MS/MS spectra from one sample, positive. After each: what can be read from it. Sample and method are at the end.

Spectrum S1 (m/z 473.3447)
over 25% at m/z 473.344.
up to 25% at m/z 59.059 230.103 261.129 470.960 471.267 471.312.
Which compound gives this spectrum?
Tentative composition C24H50NaO7+. A better scan would help confirm this. Elutes at 9.0 min.

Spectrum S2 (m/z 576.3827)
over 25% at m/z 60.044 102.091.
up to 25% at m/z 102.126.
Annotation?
Tentative formulas, best first: C40H50NO2+ 0.77; C28H54N3O9+ 0.08. Top candidate: [M+H]+ of C40H49NO2. Under C40H50NO2+: assigned ions: 102.091 C5H12NO+, 60.044 C2H6NO+. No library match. Elutes at 9.7 min.

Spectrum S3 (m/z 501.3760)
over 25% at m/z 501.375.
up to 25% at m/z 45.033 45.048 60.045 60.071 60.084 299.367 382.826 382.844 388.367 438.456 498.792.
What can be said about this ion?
Tentative composition C26H54NaO7+. A better scan would help confirm this. Elutes at 8.6 min.

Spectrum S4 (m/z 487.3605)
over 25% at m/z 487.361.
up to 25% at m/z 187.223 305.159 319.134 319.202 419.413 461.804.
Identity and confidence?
Tentative composition C25H52NaO7+. A better scan would help confirm this. Elutes at 8.3 min.

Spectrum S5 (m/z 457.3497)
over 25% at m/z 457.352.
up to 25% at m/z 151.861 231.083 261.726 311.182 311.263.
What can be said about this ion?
The ion is C24H50NaO6+. A better scan would help confirm this. Elutes at 9.6 min.

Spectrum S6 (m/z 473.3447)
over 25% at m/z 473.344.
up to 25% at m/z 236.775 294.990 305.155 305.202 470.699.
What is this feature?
Tentatively Hexaethylene glycol monododecyl ether, CCCCCCCCCCCCOCCOCCOCCOCCOCCOCCO or a related isomer (C24H50O7, [M+Na]+). Elutes at 8.4 min.

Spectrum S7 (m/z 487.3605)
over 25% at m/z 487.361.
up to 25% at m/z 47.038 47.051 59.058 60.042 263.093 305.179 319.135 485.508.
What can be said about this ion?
Tentative composition C25H52NaO7+. A better scan would help confirm this. Elutes at 9.1 min.

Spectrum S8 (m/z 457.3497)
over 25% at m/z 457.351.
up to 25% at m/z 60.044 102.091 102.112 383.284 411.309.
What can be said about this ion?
Tentative composition C24H50NaO6+. A better scan would help confirm this. Elutes at 9.2 min.

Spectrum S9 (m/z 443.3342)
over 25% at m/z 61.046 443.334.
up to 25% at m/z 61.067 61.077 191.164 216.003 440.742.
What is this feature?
Tentative composition C23H48NaO6+. A better scan would help confirm this. Elutes at 8.7 min.

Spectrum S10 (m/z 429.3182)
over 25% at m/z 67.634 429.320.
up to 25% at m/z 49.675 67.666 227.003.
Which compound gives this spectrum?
Tentative composition C22H46NaO6+. A better scan would help confirm this. Elutes at 8.6 min.

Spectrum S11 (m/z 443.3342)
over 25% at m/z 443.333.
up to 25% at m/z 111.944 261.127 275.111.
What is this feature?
Tentative composition C23H48NaO6+. A better scan would help confirm this. Elutes at 9.2 min.

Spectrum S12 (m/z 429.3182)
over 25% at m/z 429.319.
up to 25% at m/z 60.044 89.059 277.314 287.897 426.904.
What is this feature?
Tentative composition C22H46NaO6+. A better scan would help confirm this. Elutes at 9.3 min.

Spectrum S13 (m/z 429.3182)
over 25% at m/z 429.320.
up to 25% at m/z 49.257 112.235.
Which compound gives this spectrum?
Tentative composition C22H46NaO6+. A better scan would help confirm this. Elutes at 9.0 min.

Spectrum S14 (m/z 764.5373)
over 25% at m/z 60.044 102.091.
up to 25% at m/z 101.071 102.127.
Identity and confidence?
Small ions: 102.127 C6H16N+, 101.071 C4H9N2O+, 60.044 C2H6NO+. No confident formula. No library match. Elutes at 8.7 min.

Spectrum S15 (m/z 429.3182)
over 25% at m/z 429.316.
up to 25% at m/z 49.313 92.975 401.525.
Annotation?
Tentative composition C22H46NaO6+. A better scan would help confirm this. Elutes at 9.1 min.

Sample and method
Sample: run type: blank
Title: Thapsia Chemical Defense
Keywords: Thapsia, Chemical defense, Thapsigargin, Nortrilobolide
